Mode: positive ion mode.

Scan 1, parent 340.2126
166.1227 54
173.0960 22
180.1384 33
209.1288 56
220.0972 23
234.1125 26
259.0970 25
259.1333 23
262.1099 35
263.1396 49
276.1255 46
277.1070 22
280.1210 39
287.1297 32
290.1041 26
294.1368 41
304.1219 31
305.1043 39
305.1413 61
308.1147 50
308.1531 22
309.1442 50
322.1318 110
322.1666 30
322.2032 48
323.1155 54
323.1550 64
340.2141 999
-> Low-mass fragments fit 166.1227 C10H16NO+. No formula scored well. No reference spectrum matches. tR 3.9 min.

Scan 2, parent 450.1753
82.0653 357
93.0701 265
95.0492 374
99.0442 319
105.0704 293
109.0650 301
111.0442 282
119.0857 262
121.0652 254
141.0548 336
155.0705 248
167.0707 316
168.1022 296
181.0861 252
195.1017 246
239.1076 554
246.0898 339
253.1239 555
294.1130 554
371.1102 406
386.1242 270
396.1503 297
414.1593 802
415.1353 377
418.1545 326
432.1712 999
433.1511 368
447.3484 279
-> Low-mass fragments fit 141.0548 C7H9O3+, 95.0492 C6H7O+, 82.0653 C5H8N+. No formula scored well. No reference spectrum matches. tR 4.7 min.

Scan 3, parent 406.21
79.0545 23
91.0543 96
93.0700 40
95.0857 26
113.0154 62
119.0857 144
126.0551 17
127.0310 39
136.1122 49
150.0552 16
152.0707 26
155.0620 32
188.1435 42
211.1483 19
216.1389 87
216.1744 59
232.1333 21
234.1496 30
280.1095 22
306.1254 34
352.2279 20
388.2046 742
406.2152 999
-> Low-mass fragments fit 136.1122 C9H14N+, 119.0857 C9H11+, 91.0543 C7H7+. No formula scored well. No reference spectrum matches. tR 5.5 min.

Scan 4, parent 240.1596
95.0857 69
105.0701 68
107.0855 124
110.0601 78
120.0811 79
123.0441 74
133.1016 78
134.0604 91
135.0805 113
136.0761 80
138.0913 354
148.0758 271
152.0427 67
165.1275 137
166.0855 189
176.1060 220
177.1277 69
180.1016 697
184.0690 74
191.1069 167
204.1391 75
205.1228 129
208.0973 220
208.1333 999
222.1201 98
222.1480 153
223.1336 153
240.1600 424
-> Low-mass fragments fit 165.1275 C11H17O+, 138.0913 C8H12NO+, 107.0855 C8H11+. No formula scored well. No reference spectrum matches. tR 6.1 min.

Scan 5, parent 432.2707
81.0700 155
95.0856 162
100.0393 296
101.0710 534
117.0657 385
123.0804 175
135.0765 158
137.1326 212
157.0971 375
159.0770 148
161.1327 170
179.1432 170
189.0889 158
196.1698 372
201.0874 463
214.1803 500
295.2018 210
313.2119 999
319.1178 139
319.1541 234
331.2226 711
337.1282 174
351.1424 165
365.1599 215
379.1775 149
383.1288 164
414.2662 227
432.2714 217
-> Low-mass fragments fit 157.0971 C7H13N2O2+, 117.0657 C4H9N2O2+, 101.0710 C4H9N2O+. No formula scored well. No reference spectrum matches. tR 6.4 min.

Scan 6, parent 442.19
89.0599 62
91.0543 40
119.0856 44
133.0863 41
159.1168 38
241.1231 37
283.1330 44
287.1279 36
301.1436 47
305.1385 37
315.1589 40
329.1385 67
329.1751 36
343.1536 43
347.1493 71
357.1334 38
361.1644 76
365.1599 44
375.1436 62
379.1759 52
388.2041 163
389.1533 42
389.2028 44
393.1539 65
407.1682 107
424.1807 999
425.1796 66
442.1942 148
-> Low-mass fragments fit 89.0599 C4H9O2+. No formula scored well. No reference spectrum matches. tR 6.5 min.

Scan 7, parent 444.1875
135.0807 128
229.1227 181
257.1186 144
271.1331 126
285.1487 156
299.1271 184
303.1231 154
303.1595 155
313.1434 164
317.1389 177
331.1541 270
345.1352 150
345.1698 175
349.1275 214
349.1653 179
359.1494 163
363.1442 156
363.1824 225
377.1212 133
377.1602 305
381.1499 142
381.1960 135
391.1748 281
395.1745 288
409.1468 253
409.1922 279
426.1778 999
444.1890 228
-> Likely metal adduct ion. Confidence 0.52. tR 6.6 min.

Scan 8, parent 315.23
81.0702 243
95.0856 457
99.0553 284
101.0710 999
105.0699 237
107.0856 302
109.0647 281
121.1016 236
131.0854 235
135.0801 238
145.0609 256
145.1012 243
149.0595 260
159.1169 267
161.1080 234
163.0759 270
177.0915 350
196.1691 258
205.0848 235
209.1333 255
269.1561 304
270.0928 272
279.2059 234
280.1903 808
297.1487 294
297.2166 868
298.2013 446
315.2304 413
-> Low-mass fragments fit 107.0856 C8H11+, 101.0710 C4H9N2O+, 95.0856 C7H11+. No formula scored well. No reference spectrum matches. tR 6.8 min.

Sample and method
Source given for the study: environmental samples
Instrument: Q Exactive
Extract: solid-phase extraction (PPL)
Setting: coral reef, Moorea
Material: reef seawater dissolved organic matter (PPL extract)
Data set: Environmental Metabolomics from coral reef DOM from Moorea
